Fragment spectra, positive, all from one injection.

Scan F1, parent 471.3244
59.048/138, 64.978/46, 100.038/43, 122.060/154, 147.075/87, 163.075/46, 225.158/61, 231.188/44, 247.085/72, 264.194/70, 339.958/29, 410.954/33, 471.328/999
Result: By mass alone: 147.075 C5H11N2O3+, 59.048 C3H7O+. Elutes at 4.5 min.

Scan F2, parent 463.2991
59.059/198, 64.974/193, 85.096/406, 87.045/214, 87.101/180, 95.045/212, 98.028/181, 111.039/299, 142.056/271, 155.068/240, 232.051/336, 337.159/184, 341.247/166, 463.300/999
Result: By mass alone: 87.045 C4H7O2+, 59.059 C2H7N2+. Elutes at 4.1 min.

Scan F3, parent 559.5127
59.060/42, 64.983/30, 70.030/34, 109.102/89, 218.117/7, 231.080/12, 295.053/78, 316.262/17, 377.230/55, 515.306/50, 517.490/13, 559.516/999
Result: By mass alone: 109.102 C8H13+, 70.030 C3H4NO+, 59.060 C2H7N2+. Elutes at 4.3 min.

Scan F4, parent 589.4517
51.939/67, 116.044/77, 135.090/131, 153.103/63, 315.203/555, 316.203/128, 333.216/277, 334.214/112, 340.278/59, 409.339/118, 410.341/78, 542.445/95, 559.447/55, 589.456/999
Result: Ranked ion formulas (unconfirmed): C35H61N2O5+, score 0.62. The first would be C35H60N2O5 as [M+H]+. Elutes at 4.3 min.

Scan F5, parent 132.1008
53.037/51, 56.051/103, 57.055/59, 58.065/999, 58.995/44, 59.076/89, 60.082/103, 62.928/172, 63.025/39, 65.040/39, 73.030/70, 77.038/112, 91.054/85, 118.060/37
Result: Composition C6H14NO2+; not identified further. A better scan would help confirm this. Confidence 0.98. Elutes at 4.4 min.
Ranked candidates: Alanine betaine, CC(C(=O)[O-])[N+](C)(C)C as [M+H]+ (30%) | (2-methoxy-2-oxoethyl)-trimethylazanium, COC(=O)C[N+](C)(C)C as [M]+ (6%) | Beta-alanine betaine, C[N+](C)(C)CCC(=O)[O-] as [M+H]+ (4%) | (3-hydroxy-2-oxopropyl)-trimethylazanium, C[N+](C)(C)CC(=O)CO as [M]+ (3%) | other (57%)

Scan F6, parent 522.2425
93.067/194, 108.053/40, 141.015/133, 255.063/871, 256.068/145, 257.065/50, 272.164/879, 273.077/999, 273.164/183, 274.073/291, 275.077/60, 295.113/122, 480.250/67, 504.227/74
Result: Ranked ion formulas (unconfirmed): C28H37NNaO7+, score 0.25. Elutes at 4.1 min.

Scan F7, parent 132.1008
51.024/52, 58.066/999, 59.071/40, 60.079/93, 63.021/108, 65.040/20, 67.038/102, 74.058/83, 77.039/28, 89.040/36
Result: Assigned ions: 63.021 C5H3+, 58.066 C3H8N+. Ion C6H14NO2+, likely [M+H]+ of C6H13NO2; structure open. Confidence 0.71. Elutes at 4.4 min.
Ranked candidates: Alanine betaine, CC(C(=O)[O-])[N+](C)(C)C as [M+H]+ (32%) | (2-methoxy-2-oxoethyl)-trimethylazanium, COC(=O)C[N+](C)(C)C as [M]+ (7%) | Beta-alanine betaine, C[N+](C)(C)CCC(=O)[O-] as [M+H]+ (4%) | (3-hydroxy-2-oxopropyl)-trimethylazanium, C[N+](C)(C)CC(=O)CO as [M]+ (4%) | other (53%)

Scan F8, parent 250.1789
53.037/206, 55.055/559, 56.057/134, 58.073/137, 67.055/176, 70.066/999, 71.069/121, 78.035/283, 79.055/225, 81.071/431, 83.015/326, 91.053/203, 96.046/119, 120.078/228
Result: Ion C15H24NO2+, likely [M+H]+ of C15H23NO2; structure open. Confidence 0.84. Elutes at 3.8 min.
Ranked candidates: 1-(2,3-dihydro-1H-pyrrol-1-yl)-2-methyldec-8-ene-1,3-dione, CC=CCCCCC(=O)C(C)C(=O)N1C=CCC1 as [M+H]+ (20%) | CC=CCCCCC1=C(C)C(=O)N2CCCC2O1 as [M+H]+ (16%) | 1-(2-hydroxypyrrolidin-1-yl)-2-methyldec-8-ene-1,3-dione, CC=CCCCCC(=O)C(C)C(=O)N1CCCC1O as [M+H-H2O]+ (8%) | other (56%)

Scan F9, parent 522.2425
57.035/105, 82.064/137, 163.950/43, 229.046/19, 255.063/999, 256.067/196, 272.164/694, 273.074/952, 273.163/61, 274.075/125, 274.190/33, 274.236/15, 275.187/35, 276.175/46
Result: Ranked ion formulas (unconfirmed): C23H41NO10P+, score 0.12; C28H37NNaO7+, score 0.11. By mass alone: 57.035 C3H5O+. Elutes at 4.1 min.

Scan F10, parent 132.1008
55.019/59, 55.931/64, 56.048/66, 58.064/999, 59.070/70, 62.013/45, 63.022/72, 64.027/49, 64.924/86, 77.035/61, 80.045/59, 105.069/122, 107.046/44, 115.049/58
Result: Composition C6H14NO2+; not identified further. A better scan would help confirm this. Confidence 0.98. Elutes at 4.5 min.
Ranked candidates: (3-hydroxy-2-oxopropyl)-trimethylazanium, C[N+](C)(C)CC(=O)CO as [M]+ (4%) | Alanine betaine, CC(C(=O)[O-])[N+](C)(C)C as [M]+ (4%) | (2-methoxy-2-oxoethyl)-trimethylazanium, COC(=O)C[N+](C)(C)C as [M]+ (3%) | other (89%)

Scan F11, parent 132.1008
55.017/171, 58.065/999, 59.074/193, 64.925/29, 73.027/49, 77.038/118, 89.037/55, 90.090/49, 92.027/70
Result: Ion C6H14NO2+, likely [M+H]+ of C6H13NO2; structure open. Confidence 0.71. Elutes at 3.7 min.
Ranked candidates: Alanine betaine, CC(C(=O)[O-])[N+](C)(C)C as [M+H]+ (32%) | (2-methoxy-2-oxoethyl)-trimethylazanium, COC(=O)C[N+](C)(C)C as [M]+ (7%) | Beta-alanine betaine, C[N+](C)(C)CCC(=O)[O-] as [M+H]+ (4%) | (3-hydroxy-2-oxopropyl)-trimethylazanium, C[N+](C)(C)CC(=O)CO as [M]+ (4%) | other (53%)

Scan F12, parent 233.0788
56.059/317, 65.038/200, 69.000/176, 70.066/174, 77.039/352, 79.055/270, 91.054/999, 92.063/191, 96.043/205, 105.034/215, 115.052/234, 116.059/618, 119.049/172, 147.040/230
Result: By mass alone: 79.055 C6H7+, 70.066 C4H8N+. Often a marker: 70.066 (proline immonium); isomers are possible. Elutes at 4.1 min.

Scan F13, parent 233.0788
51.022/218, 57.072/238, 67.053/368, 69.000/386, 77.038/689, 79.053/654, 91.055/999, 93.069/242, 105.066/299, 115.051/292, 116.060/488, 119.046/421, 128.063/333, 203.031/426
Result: Assigned ions: 203.031 C11H7O4+, 91.055 C7H7+, 79.053 C6H7+, 77.038 C6H5+. Ion formula probably C13H13O4+. Confidence 0.69. Elutes at 4.2 min.

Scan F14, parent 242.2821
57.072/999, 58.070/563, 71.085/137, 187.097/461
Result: Ion formula probably C16H36N+. Some main peaks are unassigned, so the spectrum may be mixed. Elutes at 3.7 min.

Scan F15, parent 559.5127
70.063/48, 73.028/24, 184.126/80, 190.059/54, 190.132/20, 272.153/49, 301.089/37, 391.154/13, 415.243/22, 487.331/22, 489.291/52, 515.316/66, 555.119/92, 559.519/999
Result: By mass alone: 73.028 C3H5O2+, 70.063 C4H8N+. Often a marker: 70.063 (proline immonium); isomers are possible. Elutes at 4.3 min.

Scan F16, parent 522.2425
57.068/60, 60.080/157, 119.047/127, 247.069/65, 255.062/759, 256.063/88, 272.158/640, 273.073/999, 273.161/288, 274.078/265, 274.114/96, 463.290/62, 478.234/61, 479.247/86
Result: By mass alone: 60.080 C3H10N+, 57.068 C4H9+. Elutes at 4.1 min.

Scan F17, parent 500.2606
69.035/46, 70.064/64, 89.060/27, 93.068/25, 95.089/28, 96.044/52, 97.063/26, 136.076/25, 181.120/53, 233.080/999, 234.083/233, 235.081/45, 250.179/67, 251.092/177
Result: Ranked ion formulas (unconfirmed): C26H39NNaO7+, score 0.11. By mass alone: 70.064 C4H8N+. Elutes at 4.1 min.

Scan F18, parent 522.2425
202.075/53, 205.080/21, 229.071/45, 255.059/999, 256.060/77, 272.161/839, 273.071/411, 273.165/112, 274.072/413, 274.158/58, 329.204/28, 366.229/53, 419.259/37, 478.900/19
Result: Ranked ion formulas (unconfirmed): C28H37NNaO7+, score 0.11. Elutes at 4.2 min.

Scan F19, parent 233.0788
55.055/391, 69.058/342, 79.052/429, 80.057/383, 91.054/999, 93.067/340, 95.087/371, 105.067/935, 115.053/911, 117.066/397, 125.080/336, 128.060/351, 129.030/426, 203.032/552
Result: Ion formula probably C13H13O4+. Elutes at 3.9 min.

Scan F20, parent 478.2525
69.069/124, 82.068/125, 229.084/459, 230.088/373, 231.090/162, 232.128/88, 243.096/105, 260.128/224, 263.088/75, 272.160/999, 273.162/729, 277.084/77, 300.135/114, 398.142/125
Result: Ranked ion formulas (unconfirmed): C22H41NO8P+, score 0.13. By mass alone: 69.069 C5H9+. Elutes at 3.8 min.

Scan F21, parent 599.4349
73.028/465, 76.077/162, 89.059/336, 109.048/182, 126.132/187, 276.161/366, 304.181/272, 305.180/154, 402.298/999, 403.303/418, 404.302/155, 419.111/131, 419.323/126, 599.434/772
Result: By mass alone: 89.059 C4H9O2+, 76.077 C3H10NO+, 73.028 C3H5O2+. Often a marker: 89.059 (polyethylene glycol unit); isomers are possible. Elutes at 4.4 min.

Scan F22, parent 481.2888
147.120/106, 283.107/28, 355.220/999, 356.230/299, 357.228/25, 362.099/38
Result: Ion C28H42NaO5+, likely [M+Na]+ of C28H42O5; structure open. Confidence 0.78. Elutes at 4.4 min.
Ranked candidates for C28H42O5 [M+Na]+: Chaxine B, CC(C)C(C)C=CC(C)C1CCC2C(=CC(=O)OC3(C)CCC(O)CC3=O)C(=O)CCC21C (30%) | CC(C)C(C)C=CC(C)C1CCC2C(=CC(=O)OC3CCC(C)(O)C(=O)C3)C(=O)CCC21C (3%) | other (67%)

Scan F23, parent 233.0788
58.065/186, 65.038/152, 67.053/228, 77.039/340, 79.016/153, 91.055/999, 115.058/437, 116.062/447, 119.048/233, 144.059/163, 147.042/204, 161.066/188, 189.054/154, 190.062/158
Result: Ion formula probably C13H13O4+. Confidence 0.84. Elutes at 4.2 min.

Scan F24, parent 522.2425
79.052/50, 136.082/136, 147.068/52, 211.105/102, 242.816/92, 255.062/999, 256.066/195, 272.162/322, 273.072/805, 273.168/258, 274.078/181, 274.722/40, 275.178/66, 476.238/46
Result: Ranked ion formulas (unconfirmed): C25H36N3O9+, score 0.11. Elutes at 4.1 min.

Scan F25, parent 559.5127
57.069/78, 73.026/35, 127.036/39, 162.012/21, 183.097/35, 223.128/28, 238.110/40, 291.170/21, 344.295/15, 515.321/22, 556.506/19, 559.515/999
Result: By mass alone: 73.026 C3H5O2+, 57.069 C4H9+. Elutes at 4.4 min.

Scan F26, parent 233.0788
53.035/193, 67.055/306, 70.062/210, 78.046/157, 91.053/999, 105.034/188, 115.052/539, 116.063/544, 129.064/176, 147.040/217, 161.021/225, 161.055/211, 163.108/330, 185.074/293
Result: Assigned ions: 161.021 C9H5O3+, 115.052 C9H7+, 91.053 C7H7+, 67.055 C5H7+. Ion formula probably C13H13O4+. Confidence 0.69. Elutes at 4.2 min.

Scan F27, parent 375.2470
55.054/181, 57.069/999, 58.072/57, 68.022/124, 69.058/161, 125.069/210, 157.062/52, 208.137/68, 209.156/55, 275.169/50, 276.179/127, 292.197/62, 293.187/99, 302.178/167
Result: By mass alone: 68.022 C2H2N3+, 57.069 C4H9+, 55.054 C4H7+. Elutes at 4.1 min.

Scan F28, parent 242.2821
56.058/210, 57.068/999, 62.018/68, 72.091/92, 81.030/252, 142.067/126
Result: Ion formula probably C16H36N+. Some main peaks are unassigned, so the spectrum may be mixed. Elutes at 4.3 min.

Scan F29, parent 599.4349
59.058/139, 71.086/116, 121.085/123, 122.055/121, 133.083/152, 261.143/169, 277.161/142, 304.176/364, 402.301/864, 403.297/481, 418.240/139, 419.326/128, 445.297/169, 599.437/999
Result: By mass alone: 121.085 C5H13O3+, 71.086 C5H11+. Elutes at 4.4 min.

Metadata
Organisms in the study include: Scopulariopsis sp, Beauveria sp.
Instrument: 6545 Quadrupole Time-of-Flight
Study design: Extracts of many fungi co-isolated from a mullet fish gut were compared by GNPS molecular networking to find producers of scopularide lipodepsipeptides. The runs are extracts of different fungal isolates, with no replicated comparison groups.
Strain: CMB-F518
Extract: ethyl acetate
Material: fungal culture extract
Title: FISH LIBRARY Lipodepsipeptides
Repository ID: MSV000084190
